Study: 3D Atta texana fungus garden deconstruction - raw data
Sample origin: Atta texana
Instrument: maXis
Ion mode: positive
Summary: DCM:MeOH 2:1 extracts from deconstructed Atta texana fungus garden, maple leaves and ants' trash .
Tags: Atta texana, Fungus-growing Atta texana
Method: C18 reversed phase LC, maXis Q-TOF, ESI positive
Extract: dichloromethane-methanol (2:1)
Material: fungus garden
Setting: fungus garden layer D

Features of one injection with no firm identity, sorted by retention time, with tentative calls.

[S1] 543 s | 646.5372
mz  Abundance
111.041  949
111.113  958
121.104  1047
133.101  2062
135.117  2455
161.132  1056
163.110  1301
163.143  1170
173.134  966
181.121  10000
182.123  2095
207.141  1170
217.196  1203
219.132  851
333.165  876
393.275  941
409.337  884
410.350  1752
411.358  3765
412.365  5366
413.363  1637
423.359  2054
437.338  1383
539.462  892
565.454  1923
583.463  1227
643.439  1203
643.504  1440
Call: Tentative composition C40H72NO5+. This scan alone may not settle the call.

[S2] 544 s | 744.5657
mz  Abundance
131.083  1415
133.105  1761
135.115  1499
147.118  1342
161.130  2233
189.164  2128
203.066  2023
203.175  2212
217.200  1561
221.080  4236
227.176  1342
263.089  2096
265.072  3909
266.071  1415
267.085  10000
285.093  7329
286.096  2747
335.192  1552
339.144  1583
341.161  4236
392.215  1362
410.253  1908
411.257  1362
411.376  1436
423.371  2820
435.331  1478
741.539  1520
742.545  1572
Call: No confident match or formula.

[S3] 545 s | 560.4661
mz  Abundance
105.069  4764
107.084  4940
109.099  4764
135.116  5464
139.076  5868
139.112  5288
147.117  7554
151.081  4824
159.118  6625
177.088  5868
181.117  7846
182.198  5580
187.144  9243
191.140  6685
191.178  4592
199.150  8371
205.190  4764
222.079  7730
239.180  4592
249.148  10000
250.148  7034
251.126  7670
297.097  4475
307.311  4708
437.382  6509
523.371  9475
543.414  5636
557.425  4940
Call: Tentative composition C35H62NO4+. This scan alone may not settle the call. Some main peaks are unassigned, so the spectrum may be mixed.

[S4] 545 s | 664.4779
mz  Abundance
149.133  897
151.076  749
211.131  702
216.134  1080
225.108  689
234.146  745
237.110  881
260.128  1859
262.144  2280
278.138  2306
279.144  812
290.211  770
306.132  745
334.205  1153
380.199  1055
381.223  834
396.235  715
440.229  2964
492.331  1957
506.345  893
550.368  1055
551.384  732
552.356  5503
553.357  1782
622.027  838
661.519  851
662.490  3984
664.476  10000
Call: By mass alone: 151.076 C9H11O2+.

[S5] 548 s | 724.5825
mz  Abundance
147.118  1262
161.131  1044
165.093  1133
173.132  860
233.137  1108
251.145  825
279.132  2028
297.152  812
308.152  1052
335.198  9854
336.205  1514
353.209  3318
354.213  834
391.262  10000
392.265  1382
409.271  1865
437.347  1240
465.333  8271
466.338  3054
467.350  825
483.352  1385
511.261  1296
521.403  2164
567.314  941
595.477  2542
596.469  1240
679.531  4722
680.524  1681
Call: By mass alone: 173.132 C13H17+.

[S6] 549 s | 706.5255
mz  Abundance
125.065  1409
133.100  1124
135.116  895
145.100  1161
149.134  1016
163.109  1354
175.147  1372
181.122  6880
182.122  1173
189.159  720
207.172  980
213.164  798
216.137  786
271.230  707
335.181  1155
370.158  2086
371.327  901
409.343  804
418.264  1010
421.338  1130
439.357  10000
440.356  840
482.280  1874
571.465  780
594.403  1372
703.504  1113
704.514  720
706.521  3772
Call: By mass alone: 135.116 C10H15+.

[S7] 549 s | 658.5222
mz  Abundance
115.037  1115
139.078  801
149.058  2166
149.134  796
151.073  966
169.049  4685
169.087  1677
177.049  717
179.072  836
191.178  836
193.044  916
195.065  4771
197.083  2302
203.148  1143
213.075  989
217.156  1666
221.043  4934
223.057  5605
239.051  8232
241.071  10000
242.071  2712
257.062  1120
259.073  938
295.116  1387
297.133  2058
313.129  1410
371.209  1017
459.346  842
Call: Tentative composition C37H72NO8+.

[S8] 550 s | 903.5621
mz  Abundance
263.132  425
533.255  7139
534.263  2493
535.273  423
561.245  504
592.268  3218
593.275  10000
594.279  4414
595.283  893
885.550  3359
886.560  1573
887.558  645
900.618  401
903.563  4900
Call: Tentative composition C55H75N4O7+.
Peaks:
903.563 = precursor
886.560 = C55H74N4O6+•
885.550 = C55H73N4O6+ (H2O lost)
593.275 = C35H37N4O5+
592.268 = C37H38NO6+
534.263 = C35H36NO4+

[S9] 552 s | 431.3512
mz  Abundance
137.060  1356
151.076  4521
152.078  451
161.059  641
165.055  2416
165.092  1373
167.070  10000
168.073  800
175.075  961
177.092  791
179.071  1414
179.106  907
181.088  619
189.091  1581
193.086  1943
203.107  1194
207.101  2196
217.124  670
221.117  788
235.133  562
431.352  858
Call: Likely formula C28H46O3 ([M+H]+, ion C28H47O3+).
Structure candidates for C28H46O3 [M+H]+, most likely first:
CC1=C(C)C2=C(CCC(C)(CCCC(C)CCCC(C)CCCC(C)C)O2)C(=O)C1=O 0.11
CC(=CCC1=C(O)C(C)=C(C)C(=O)C1=O)CCCC(C)CCCC(C)CCCC(C)C 0.06
Cc1c(O)cc2c(c1C)OC(C)(CCCC(C)CCCC(C)CCCC(C)C)CC2=O 0.05
Cc1c(O)cc2c(c1C=O)OC(C)(CCCC(C)CCCC(C)CCCC(C)C)CC2 0.03
none of these 0.75
Peaks:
431.352 = precursor
235.133 = C14H19O3+
221.117 = C13H17O3+
207.101 = C12H15O3+
203.107 = C13H15O2+
193.086 = C11H13O3+
189.091 = C12H13O2+
179.106 = C11H15O2+
179.071 = C10H11O3+
175.075 = C11H11O2+
167.070 = C9H11O3+
165.055 = C9H9O3+
161.059 = C10H9O2+
151.076 = C9H11O2+
137.060 = C8H9O2+

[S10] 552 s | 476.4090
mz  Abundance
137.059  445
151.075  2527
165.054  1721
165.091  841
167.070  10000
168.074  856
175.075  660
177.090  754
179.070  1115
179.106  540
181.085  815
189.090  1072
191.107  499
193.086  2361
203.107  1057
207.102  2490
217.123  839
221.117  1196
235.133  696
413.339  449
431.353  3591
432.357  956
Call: Tentative composition C30H54NO3+. This scan alone may not settle the call.
Peaks:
431.353 = C28H47O3+ (C2H7N lost)
413.339 = C28H45O2+ (C2H9NO lost)
235.133 = C14H19O3+
221.117 = C13H17O3+
217.123 = C14H17O2+
207.102 = C12H15O3+
203.107 = C13H15O2+
193.086 = C11H13O3+
191.107 = C12H15O2+
189.090 = C12H13O2+
181.085 = C10H13O3+
179.106 = C11H15O2+
179.070 = C10H11O3+
177.090 = C11H13O2+
175.075 = C11H11O2+
167.070 = C9H11O3+
165.091 = C10H13O2+
165.054 = C9H9O3+
151.075 = C9H11O2+
137.059 = C8H9O2+

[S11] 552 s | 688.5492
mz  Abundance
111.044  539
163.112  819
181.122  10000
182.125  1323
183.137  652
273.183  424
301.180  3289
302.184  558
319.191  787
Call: Tentative composition C42H74NO6+. This scan alone may not settle the call.
Peaks:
319.191 = C19H27O4+
301.180 = C19H25O3+
183.137 = C11H19O2+
181.122 = C11H17O2+
163.112 = C11H15O+
111.044 = C6H7O2+

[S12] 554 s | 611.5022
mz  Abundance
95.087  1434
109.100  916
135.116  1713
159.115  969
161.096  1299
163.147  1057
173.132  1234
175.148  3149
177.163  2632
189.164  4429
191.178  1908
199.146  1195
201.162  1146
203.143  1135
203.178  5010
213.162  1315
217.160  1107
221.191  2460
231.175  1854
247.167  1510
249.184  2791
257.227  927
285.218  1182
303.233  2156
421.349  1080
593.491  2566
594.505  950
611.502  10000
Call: The ion is C40H67O4+. This scan alone may not settle the call.
Peaks:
611.502 = precursor
593.491 = C40H65O3+ (H2O lost)
303.233 = C20H31O2+
257.227 = C19H29+
249.184 = C16H25O2+
231.175 = C16H23O+
221.191 = C15H25O+
203.143 = C14H19O+
191.178 = C14H23+
189.164 = C14H21+
177.163 = C13H21+
175.148 = C13H19+
173.132 = C13H17+
161.096 = C11H13O+
135.116 = C10H15+

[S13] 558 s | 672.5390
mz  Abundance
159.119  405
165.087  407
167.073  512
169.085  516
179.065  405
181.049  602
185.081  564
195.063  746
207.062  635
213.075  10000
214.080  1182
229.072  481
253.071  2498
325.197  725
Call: Tentative composition C38H74NO8+.
Peaks:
253.071 = C12H13O6+
213.075 = C10H13O5+
185.081 = C9H13O4+
181.049 = C9H9O4+
169.085 = C9H13O3+

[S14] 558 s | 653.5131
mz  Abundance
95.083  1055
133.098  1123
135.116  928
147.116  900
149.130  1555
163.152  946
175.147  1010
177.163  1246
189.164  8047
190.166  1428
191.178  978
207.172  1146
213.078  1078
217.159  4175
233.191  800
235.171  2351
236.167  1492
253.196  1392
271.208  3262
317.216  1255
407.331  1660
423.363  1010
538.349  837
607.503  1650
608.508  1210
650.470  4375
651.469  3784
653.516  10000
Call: Tentative composition C42H69O5+.

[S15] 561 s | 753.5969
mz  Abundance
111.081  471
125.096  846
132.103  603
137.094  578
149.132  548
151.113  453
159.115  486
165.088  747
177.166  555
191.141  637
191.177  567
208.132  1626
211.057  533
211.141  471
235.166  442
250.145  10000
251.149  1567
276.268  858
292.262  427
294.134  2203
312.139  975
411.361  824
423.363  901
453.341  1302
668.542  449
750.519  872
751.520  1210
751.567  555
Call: A weak lead: HexCer 37:4;O2, C43H77NO8, [M+NH4]+. This scan alone may not settle the call.
Peaks:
668.542 = C39H74NO7+ (C4H7NO lost)
453.341 = C23H49O8+
411.361 = C29H47O+
294.134 = C15H20NO5+
292.262 = C19H34NO+
276.268 = C19H34N+
250.145 = C17H18N2+•
235.166 = C10H23N2O4+
211.057 = C5H11N2O7+
149.132 = C11H17+
125.096 = C8H13O+

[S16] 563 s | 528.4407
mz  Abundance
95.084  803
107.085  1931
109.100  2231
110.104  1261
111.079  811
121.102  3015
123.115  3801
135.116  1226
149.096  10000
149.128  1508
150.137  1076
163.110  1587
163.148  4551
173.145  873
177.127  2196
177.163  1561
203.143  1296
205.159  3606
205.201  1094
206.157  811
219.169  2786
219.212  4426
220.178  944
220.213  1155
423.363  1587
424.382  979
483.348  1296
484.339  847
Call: Likely formula C34H54O3 ([M+NH4]+, ion C34H58NO3+).
Peaks:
423.363 = C30H47O+
205.159 = C14H21O+
203.143 = C14H19O+
177.163 = C13H21+
177.127 = C12H17O+
163.148 = C12H19+
149.096 = C10H13O+
135.116 = C10H15+
107.085 = C8H11+
95.084 = C7H11+

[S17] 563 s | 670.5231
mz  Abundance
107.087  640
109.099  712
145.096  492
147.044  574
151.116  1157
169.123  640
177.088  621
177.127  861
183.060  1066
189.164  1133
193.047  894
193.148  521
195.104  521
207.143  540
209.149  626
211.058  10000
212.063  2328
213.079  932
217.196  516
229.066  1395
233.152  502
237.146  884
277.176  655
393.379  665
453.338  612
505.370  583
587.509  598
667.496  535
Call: Tentative composition C38H72NO8+. This scan alone may not settle the call.

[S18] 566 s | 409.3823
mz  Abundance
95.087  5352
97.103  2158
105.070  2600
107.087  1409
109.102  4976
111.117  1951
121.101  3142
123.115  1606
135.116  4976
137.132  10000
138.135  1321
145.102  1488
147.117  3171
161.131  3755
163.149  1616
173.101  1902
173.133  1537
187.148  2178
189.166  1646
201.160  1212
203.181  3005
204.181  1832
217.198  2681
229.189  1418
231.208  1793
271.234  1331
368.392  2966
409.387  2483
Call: The ion is C30H49+.

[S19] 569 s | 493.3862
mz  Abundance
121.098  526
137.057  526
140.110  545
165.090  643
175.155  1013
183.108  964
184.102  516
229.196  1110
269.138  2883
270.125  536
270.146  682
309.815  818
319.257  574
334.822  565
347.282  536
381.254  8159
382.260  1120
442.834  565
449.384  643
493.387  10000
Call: Tentative composition C28H54NaO5+. This scan alone may not settle the call.
